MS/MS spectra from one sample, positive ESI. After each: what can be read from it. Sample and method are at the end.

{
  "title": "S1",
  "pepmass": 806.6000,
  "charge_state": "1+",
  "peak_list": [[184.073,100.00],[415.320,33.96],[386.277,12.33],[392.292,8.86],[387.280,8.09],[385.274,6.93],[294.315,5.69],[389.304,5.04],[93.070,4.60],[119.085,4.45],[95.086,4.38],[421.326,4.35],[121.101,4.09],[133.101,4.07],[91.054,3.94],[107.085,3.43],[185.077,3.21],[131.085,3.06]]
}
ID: Ion formula probably C47H85NO7P+. (p = 0.69). RT 3159 s.
Fragment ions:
  415.320 = C27H43O3+
  392.292 = C20H43NO4P+
  389.304 = C25H41O3+
  385.274 = C25H37O3+
  294.315 = C20H40N+
  184.073 = C5H15NO4P+
  133.101 = C10H13+
  121.101 = C9H13+
  119.085 = C9H11+
  95.086 = C7H11+
  93.070 = C7H9+

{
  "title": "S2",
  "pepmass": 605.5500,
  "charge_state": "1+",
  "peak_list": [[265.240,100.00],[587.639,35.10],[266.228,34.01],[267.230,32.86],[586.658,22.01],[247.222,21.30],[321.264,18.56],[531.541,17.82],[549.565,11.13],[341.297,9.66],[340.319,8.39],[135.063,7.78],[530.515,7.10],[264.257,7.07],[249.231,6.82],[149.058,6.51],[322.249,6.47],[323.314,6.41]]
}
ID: Composition C39H73O4+; not identified further. A better scan would help confirm this. Some main peaks are unassigned, so the spectrum may be mixed. RT 3236 s.

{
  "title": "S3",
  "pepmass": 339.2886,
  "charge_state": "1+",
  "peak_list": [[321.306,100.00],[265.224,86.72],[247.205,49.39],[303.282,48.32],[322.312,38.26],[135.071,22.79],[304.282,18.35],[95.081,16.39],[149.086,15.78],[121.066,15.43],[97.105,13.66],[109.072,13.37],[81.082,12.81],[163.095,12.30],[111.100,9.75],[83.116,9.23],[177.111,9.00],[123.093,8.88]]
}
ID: Ion formula probably C21H39O3+. A better scan would help confirm this. Some main peaks are unassigned, so the spectrum may be mixed. RT 3376 s.

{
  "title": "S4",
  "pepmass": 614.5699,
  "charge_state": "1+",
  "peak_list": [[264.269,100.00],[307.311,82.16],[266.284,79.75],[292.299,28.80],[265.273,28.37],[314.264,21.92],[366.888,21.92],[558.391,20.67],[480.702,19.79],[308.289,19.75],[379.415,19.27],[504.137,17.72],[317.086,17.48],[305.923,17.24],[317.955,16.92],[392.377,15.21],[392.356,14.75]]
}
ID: Ion formula probably C37H76NO5+. RT 3423 s.

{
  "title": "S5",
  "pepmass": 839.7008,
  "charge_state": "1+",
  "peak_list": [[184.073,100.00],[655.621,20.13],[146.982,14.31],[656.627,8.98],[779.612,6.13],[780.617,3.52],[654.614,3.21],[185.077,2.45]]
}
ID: C49H96N2O6P+; most likely C49H95N2O6P as [M+H]+. No structure assigned. (p = 0.80). RT 3272 s.
Fragment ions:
  184.073 = C5H15NO4P+

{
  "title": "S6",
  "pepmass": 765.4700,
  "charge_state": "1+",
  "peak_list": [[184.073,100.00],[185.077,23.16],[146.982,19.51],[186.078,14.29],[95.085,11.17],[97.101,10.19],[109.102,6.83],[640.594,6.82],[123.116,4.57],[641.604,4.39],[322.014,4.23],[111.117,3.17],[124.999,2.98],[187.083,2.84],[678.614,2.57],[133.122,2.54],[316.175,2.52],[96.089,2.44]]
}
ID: Fragments with one fitting formula: 109.102 C8H13+, 97.101 C7H13+, 95.085 C7H11+. No confident formula. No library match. RT 3386 s.

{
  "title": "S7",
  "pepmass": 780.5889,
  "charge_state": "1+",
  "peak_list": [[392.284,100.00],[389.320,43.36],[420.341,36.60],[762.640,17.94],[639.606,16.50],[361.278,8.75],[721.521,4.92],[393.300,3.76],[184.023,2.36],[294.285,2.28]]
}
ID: Composition C45H83NO7P+; not identified further. A better scan would help confirm this. (p = 0.98). RT 3188 s.
Fragment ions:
  639.606 = C44H79O2+
  389.320 = C29H41+

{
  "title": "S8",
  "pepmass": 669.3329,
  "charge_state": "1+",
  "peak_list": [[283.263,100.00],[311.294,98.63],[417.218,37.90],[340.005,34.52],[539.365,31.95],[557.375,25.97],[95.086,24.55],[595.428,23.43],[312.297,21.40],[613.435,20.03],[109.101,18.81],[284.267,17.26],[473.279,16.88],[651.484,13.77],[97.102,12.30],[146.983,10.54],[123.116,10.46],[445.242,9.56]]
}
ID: Fragments with one fitting formula: 123.116 C9H15+, 109.101 C8H13+, 97.102 C7H13+, 95.086 C7H11+. No confident formula. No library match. RT 3078 s.

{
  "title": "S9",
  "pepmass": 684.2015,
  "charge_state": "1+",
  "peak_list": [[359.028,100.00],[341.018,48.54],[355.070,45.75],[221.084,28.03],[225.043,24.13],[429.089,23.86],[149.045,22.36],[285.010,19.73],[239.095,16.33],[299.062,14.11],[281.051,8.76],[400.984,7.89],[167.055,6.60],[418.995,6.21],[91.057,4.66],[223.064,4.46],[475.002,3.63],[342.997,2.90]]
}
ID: Likely siloxane background ion. (p = 0.95). RT 3092 s.

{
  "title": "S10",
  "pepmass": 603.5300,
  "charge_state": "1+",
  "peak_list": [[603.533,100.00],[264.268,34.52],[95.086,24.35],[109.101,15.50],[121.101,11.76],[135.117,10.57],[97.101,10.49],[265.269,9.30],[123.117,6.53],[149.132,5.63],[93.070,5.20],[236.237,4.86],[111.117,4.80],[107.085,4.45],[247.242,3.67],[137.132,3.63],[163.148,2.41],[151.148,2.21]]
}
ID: Tentative formulas, best first: C34H71N2O6+ (score 0.60, explains 92%). If C34H71N2O6+: main product ions: 264.268 C18H34N+, 247.242 C18H31+, 236.237 C16H30N+, 163.148 C12H19+, 151.148 C11H19+, 149.132 C11H17+, 137.132 C10H17+, 135.117 C10H15+, 123.117 C9H15+, 121.101 C9H13+, 111.117 C8H15+, 109.101 C8H13+, 107.085 C8H11+, 97.101 C7H13+, 95.086 C7H11+, 93.070 C7H9+. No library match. RT 3412 s.

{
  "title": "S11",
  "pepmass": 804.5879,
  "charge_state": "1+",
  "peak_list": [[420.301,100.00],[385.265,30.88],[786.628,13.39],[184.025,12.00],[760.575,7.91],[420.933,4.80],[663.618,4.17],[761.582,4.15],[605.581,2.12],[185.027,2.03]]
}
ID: Composition C47H83NO7P+; not identified further. Class: Glycerophospholipids. A better scan would help confirm this. (p = 0.98). RT 3145 s.
Fragment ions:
  761.582 = C46H82O6P+ (loss of HNCO)

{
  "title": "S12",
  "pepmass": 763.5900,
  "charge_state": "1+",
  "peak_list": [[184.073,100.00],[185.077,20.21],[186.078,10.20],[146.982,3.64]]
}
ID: Ion formula probably C41H84N2O8P+. (p = 0.68). RT 3360 s.
Fragment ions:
  184.073 = C5H15NO4P+

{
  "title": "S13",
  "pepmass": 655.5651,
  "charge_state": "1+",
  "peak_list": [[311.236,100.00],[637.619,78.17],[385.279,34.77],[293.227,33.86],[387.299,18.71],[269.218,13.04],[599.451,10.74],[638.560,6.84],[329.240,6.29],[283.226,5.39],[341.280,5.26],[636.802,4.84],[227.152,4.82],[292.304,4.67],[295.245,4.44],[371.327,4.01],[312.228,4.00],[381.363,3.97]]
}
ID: Ion formula probably C43H75O4+. RT 3374 s.

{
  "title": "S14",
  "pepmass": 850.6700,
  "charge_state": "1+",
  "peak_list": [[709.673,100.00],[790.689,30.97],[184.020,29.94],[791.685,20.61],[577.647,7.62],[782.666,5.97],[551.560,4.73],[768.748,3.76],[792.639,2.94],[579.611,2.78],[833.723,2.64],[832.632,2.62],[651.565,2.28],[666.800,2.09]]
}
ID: C50H93NO7P+; most likely C50H92NO7P as [M+H]+. No structure assigned. A better scan would help confirm this. (p = 0.73). RT 3343 s.

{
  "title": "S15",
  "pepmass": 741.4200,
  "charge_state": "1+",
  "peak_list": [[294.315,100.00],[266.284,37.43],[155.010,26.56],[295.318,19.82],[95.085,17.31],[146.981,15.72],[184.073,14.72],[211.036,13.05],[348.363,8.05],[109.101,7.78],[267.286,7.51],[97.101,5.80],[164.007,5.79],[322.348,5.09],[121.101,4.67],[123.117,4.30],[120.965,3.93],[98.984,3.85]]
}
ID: Fragments with one fitting formula: 109.101 C8H13+, 97.101 C7H13+, 95.085 C7H11+. No confident formula. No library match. RT 3378 s.

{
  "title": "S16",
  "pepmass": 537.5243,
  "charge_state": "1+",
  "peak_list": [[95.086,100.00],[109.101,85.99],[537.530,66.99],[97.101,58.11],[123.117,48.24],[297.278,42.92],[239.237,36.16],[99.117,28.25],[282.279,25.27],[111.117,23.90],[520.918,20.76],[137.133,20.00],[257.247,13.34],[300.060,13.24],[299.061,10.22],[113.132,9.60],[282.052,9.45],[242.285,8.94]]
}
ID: Tentative formulas, best first: C35H69O3+ (score 0.54, explains 69%). If right, neutral C35H68O3, [M+H]+. If C35H69O3+: main product ions: 297.278 C19H37O2+, 257.247 C16H33O2+, 239.237 C16H31O+, 137.133 C10H17+, 123.117 C9H15+, 113.132 C8H17+, 111.117 C8H15+, 109.101 C8H13+, 99.117 C7H15+, 97.101 C7H13+, 95.086 C7H11+. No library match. RT 3415 s.

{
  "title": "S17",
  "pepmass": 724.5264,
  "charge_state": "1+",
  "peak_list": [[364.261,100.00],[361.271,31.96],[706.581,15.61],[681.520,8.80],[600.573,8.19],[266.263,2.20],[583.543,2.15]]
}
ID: Ion formula probably C41H75NO7P+. (p = 0.86). RT 3098 s.
Fragment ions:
  681.520 = C40H74O6P+ (loss of HNCO)
  600.573 = C40H74NO2+
  364.261 = C18H39NO4P+

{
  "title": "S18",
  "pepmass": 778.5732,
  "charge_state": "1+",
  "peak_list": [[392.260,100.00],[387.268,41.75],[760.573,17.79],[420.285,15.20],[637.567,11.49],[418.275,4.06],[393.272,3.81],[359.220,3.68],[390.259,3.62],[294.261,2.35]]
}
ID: Ion formula probably C45H81NO7P+. A better scan would help confirm this. (p = 0.88). RT 3092 s.
Fragment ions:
  637.567 = C40H78O3P+
  420.285 = C21H43NO5P+
  418.275 = C28H36NO2+
  392.260 = C26H34NO2+
  387.268 = C28H35O+

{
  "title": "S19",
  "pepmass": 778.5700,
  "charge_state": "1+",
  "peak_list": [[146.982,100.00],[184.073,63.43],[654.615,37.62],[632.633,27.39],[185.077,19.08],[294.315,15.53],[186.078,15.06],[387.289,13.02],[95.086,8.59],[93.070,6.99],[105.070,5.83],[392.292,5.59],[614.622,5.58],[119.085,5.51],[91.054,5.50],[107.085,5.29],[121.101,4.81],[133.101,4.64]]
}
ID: Composition C45H81NO7P+; not identified further. RT 3290 s.

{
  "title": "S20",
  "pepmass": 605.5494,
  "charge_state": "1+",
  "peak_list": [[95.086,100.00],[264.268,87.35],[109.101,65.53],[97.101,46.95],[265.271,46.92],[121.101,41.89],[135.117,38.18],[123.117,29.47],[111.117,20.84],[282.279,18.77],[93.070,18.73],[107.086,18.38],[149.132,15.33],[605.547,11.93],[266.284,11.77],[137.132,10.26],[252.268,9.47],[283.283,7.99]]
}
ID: C39H73O4+; most likely C39H74O5 as [M+H-H2O]+. No structure assigned. Class: Glycerolipids. (p = 0.88). RT 3297 s.
Fragment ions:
  605.547 = C39H73O4+ (precursor)
  149.132 = C11H17+
  137.132 = C10H17+
  135.117 = C10H15+
  123.117 = C9H15+
  121.101 = C9H13+
  111.117 = C8H15+
  109.101 = C8H13+
  107.086 = C8H11+
  97.101 = C7H13+
  95.086 = C7H11+
  93.070 = C7H9+

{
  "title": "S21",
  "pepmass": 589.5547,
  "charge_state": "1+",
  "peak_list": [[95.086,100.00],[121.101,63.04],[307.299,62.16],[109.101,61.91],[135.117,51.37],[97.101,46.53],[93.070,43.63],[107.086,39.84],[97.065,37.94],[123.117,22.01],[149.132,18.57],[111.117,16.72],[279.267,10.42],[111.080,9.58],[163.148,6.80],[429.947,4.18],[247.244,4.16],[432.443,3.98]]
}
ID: C39H73O3+; most likely C39H72O3 as [M+H]+. No structure assigned. (p = 0.89). RT 3181 s.
Fragment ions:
  307.299 = C21H39O+
  279.267 = C19H35O+
  163.148 = C12H19+
  149.132 = C11H17+
  135.117 = C10H15+
  123.117 = C9H15+
  121.101 = C9H13+
  111.117 = C8H15+
  111.080 = C7H11O+
  109.101 = C8H13+
  107.086 = C8H11+
  97.101 = C7H13+
  97.065 = C6H9O+
  95.086 = C7H11+
  93.070 = C7H9+

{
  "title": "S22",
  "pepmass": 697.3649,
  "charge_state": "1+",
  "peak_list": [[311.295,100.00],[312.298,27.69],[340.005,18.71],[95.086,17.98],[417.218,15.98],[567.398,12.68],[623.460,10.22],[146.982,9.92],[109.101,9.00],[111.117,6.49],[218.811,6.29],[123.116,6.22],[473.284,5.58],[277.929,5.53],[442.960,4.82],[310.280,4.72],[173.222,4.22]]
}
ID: Fragments with one fitting formula: 123.116 C9H15+, 111.117 C8H15+, 109.101 C8H13+, 95.086 C7H11+. No confident formula. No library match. RT 3300 s.

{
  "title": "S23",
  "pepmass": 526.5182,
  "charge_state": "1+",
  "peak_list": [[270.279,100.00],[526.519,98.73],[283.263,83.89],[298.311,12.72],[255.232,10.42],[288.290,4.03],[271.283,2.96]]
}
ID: Composition C33H68NO3+; not identified further. A better scan would help confirm this. (p = 0.97). RT 3155 s.
Fragment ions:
  526.519 = C33H68NO3+ (precursor)
  298.311 = C19H40NO+
  288.290 = C17H38NO2+
  283.263 = C18H35O2+
  270.279 = C17H36NO+
  255.232 = C16H31O2+

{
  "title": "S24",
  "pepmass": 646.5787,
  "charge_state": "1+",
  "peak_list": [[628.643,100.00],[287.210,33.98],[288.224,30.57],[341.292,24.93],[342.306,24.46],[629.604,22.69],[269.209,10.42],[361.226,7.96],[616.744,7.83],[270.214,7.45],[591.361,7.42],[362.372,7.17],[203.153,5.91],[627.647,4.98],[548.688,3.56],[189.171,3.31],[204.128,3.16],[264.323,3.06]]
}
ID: Ion formula probably C41H76NO4+. A better scan would help confirm this. Some main peaks are unassigned, so the spectrum may be mixed. RT 3229 s.

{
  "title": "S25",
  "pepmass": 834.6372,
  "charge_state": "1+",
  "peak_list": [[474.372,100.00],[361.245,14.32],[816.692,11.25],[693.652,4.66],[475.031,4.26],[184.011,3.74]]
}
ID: Composition C49H89NO7P+; not identified further. A better scan would help confirm this. (p = 0.91). RT 3383 s.
Fragment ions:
  693.652 = C48H85O2+
  474.372 = C26H53NO4P+

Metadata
Source: Homo sapiens
Instrument: LTQ Orbitrap Velos
Preparation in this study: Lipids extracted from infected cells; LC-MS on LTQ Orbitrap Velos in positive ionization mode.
Time: 48 h post-infection
Dose: MOI 5
Method: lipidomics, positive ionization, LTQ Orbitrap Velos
Strain: 2B4
Material: cells
Treatment: icSARS-CoV delta ORF6 mutant infection
Data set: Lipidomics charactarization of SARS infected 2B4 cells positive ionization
Keywords: proteomics
